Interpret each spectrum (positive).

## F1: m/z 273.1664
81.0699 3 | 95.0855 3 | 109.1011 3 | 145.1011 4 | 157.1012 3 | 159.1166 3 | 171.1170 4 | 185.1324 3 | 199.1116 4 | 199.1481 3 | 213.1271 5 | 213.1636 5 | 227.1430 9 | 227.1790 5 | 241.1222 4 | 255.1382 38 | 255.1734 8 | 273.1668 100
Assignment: Small ions: 171.1170 C13H15+, 159.1166 C12H15+, 157.1012 C12H13+, 145.1011 C11H13+, 109.1011 C8H13+, 95.0855 C7H11+, 81.0699 C6H9+. Eluted at 16.9 min.

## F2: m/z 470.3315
59.0493 54 [C3H7O+] | 87.0441 100 [C4H7O2+] | 89.0597 10 [C4H9O2+] | 101.0597 7 [C5H9O2+] | 103.0754 13 [C5H11O2+] | 115.0753 6 [C6H11O2+] | 117.0910 16 [C6H13O2+] | 127.0753 5 [C7H11O2+] | 131.0703 22 [C6H11O3+] | 133.0859 7 [C6H13O3+] | 145.0860 12 [C7H13O3+]
Assignment: Likely formula C22H44O9 ([M+NH4]+, ion C22H48NO9+). Eluted at 17.0 min.

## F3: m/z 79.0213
61.0108 20 [C2H5S+] | 62.0186 4 | 63.9978 56 | 79.0212 100 [precursor]
Assignment: Dimethyl sulfoxide, C[S+](C)[O-]; C2H6OS, [M+H]+. No standard was run. Eluted at 17.0 min.
Ranked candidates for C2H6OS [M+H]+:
- Dimethyl sulfoxide, C[S+](C)[O-] 90%
- not listed 10%

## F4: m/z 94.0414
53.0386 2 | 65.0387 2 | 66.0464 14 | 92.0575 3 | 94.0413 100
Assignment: Precursor loses CO to 66.0464. Small ions: 65.0387 C5H5+, 53.0386 C4H5+. Eluted at 17.0 min.

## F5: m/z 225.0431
57.0701 23 [C4H9+] | 87.0263 6 [C4H7S+] | 89.0419 10 [C4H9S+] | 95.0856 5 [C7H11+] | 137.0089 47 [C4H9OS2+] | 147.1167 6 | 161.1324 5 | 165.1274 6 | 168.9810 59 [C4H9OS3+] | 169.1012 5 | 179.1430 8 | 181.1011 5 | 183.1168 8 | 197.0962 7 | 197.1327 5 | 207.1174 5 | 207.1380 14 | 225.0435 100 [precursor]
Assignment: Tentative composition C8H17OS3+. Eluted at 17.0 min.
Ranked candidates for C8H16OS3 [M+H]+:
- CC1(C)CS(=O)CC(C)(C)SS1 (in silico) 7%
- Foetisulfide A, CCC(C)SSCC=C[S+](C)[O-] 5%
- not listed 88%

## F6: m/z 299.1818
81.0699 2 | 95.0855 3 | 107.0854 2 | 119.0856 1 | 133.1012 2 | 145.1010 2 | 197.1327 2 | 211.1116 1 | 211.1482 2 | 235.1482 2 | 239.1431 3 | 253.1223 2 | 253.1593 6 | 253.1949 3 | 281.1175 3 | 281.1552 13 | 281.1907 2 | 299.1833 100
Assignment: Small ions: 145.1010 C11H13+, 133.1012 C10H13+, 119.0856 C9H11+, 107.0854 C8H11+, 95.0855 C7H11+, 81.0699 C6H9+. Eluted at 16.9 min.

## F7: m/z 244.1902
81.0698 10 [C6H9+] | 83.0857 8 [C6H11+] | 95.0855 7 [C7H11+] | 105.0336 7 [C7H5O+] | 121.0647 11 [C8H9O+] | 144.1022 6 [C7H14NO2+] | 163.1480 16 [C12H19+] | 170.1042 6 | 173.1327 7 [C13H17+] | 180.1746 18 [C12H22N+] | 181.1587 8 [C12H21O+] | 184.1210 6 | 188.0771 9 | 198.1361 14 | 198.1856 9 [C12H24NO+] | 226.1295 17 | 226.1799 100 [C13H24NO2+] | 226.2531 14
Assignment: [M+H]+ of C13H25NO3; probably N-Undecanoylglycine, CCCCCCCCCCC(=O)NCC(=O)O or a near isomer. Likely class: Carboxylic acids and derivatives. Eluted at 17.0 min.
Ranked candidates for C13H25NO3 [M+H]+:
- N-Undecanoylglycine, CCCCCCCCCCC(=O)NCC(=O)O 79%
- not listed 21%

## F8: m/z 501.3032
59.0493 26 [C3H7O+] | 60.0526 3 | 89.0597 3 [C4H9O2+] | 117.0546 40 [C5H9O3+] | 117.0910 3 [C6H13O2+] | 118.0579 11 | 131.0703 2 [C6H11O3+] | 501.3040 100 [precursor]
Assignment: Tentative composition C22H41N6O7+. This spectrum alone may not be enough to confirm it. Eluted at 17.0 min.

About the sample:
Mass spectrometer: Q Exactive HF
Preparation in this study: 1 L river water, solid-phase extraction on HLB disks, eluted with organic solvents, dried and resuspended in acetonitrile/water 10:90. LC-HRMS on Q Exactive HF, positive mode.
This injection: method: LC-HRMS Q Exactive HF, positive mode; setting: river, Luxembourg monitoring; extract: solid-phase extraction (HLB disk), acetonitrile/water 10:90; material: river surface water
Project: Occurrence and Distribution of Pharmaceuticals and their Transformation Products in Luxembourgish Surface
